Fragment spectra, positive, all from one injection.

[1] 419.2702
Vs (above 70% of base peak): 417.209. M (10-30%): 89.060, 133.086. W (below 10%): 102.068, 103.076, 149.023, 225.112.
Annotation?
Small ions: 103.076 C5H11O2+, 89.060 C4H9O2+. Possible markers: 89.060 (polyethylene glycol unit). Formula: undetermined. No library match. Elutes at 6.3 min.

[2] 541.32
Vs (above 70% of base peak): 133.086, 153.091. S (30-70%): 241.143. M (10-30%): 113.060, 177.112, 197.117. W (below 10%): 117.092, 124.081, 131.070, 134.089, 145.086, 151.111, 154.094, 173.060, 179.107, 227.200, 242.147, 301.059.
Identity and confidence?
Small ions: 131.070 C6H11O3+, 113.060 C6H9O2+. Formula: undetermined. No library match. Elutes at 6.4 min.

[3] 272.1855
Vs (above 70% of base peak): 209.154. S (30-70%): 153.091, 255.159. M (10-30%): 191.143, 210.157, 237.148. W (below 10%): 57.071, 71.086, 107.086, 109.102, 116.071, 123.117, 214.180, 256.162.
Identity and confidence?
Small ions: 123.117 C9H15+, 109.102 C8H13+, 71.086 C5H11+. Formula: undetermined. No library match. Elutes at 6.4 min.

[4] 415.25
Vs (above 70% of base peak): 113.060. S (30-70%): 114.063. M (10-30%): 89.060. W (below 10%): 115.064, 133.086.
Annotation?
Small ions: 113.060 C6H9O2+, 89.060 C4H9O2+. Formula: undetermined. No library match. Elutes at 6.4 min.

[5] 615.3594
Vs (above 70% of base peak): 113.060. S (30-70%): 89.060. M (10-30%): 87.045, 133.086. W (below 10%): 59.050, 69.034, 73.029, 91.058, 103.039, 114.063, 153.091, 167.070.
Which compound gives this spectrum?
Small ions: 113.060 C6H9O2+, 89.060 C4H9O2+, 87.045 C4H7O2+, 73.029 C3H5O2+, 69.034 C4H5O+, 59.050 C3H7O+. Possible markers: 89.060 (polyethylene glycol unit). Formula: undetermined. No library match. Elutes at 6.4 min.

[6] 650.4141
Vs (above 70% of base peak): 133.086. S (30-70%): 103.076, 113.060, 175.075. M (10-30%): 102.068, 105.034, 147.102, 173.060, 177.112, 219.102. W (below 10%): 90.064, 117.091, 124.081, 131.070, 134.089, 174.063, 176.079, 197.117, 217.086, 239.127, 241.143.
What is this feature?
Small ions: 117.091 C6H13O2+, 113.060 C6H9O2+, 103.076 C5H11O2+. Formula: undetermined. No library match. Elutes at 6.4 min.

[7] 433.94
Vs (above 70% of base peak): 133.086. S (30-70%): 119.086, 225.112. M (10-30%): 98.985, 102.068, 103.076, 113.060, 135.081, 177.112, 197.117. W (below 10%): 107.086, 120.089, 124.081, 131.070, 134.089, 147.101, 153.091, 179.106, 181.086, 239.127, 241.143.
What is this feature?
Small ions: 119.086 C9H11+, 113.060 C6H9O2+, 107.086 C8H11+, 103.076 C5H11O2+. Formula: undetermined. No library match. Elutes at 6.4 min.

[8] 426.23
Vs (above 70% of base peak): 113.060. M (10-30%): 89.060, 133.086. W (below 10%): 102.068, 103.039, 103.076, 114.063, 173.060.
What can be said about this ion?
Small ions: 113.060 C6H9O2+, 103.076 C5H11O2+, 103.039 C4H7O3+, 89.060 C4H9O2+. Possible markers: 89.060 (polyethylene glycol unit). Formula: undetermined. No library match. Elutes at 6.4 min.

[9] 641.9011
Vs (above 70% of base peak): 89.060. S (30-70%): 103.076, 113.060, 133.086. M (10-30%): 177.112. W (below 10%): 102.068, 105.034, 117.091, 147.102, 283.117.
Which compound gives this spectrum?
Small ions: 117.091 C6H13O2+, 113.060 C6H9O2+, 103.076 C5H11O2+, 89.060 C4H9O2+. Possible markers: 89.060 (polyethylene glycol unit). Formula: undetermined. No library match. Elutes at 6.4 min.

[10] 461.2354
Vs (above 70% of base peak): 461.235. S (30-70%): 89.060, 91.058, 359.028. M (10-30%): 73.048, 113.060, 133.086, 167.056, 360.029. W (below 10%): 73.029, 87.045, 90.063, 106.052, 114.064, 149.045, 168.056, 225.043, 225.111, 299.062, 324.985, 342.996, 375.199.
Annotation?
Small ions: 113.060 C6H9O2+, 89.060 C4H9O2+, 87.045 C4H7O2+, 73.029 C3H5O2+. Possible markers: 89.060 (polyethylene glycol unit). Formula: undetermined. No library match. Elutes at 6.4 min.

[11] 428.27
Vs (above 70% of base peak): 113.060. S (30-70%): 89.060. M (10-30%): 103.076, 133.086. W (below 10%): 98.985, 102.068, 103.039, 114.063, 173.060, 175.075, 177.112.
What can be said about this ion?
Small ions: 113.060 C6H9O2+, 103.076 C5H11O2+, 103.039 C4H7O3+, 89.060 C4H9O2+. Possible markers: 89.060 (polyethylene glycol unit). Formula: undetermined. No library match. Elutes at 6.4 min.

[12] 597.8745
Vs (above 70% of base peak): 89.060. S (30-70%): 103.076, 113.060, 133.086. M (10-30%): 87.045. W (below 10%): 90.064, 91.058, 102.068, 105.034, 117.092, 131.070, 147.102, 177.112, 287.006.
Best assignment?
Small ions: 117.092 C6H13O2+, 113.060 C6H9O2+, 103.076 C5H11O2+, 89.060 C4H9O2+, 87.045 C4H7O2+. Possible markers: 89.060 (polyethylene glycol unit). Formula: undetermined. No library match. Elutes at 6.4 min.

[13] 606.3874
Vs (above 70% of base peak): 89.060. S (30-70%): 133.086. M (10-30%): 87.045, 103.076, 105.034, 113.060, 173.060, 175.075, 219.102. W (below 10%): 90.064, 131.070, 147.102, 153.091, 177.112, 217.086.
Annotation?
Small ions: 113.060 C6H9O2+, 103.076 C5H11O2+, 89.060 C4H9O2+, 87.045 C4H7O2+. Possible markers: 89.060 (polyethylene glycol unit). Formula: undetermined. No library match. Elutes at 6.4 min.

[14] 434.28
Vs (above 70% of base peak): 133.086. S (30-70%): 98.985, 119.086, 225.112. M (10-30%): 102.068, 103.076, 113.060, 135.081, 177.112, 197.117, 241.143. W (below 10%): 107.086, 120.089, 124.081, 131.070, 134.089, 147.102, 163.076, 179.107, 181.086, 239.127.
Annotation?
Small ions: 119.086 C9H11+, 113.060 C6H9O2+, 107.086 C8H11+, 103.076 C5H11O2+. Formula: undetermined. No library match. Elutes at 6.4 min.

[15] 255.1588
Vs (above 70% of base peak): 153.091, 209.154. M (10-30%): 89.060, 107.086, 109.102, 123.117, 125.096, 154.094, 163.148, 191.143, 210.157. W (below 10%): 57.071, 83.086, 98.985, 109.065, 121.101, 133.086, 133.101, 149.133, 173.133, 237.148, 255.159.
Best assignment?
Small ions: 149.133 C11H17+, 125.096 C8H13O+, 123.117 C9H15+, 109.102 C8H13+, 109.065 C7H9O+, 107.086 C8H11+, 89.060 C4H9O2+, 83.086 C6H11+. Formula: undetermined. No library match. Elutes at 6.5 min.

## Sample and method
Source: Theonella swinhoei
Mass spectrometer: Q Exactive
Study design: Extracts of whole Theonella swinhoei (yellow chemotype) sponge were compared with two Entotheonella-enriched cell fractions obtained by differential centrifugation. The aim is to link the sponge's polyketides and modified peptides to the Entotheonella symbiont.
Material: whole sponge
Strain: yellow chemotype
Data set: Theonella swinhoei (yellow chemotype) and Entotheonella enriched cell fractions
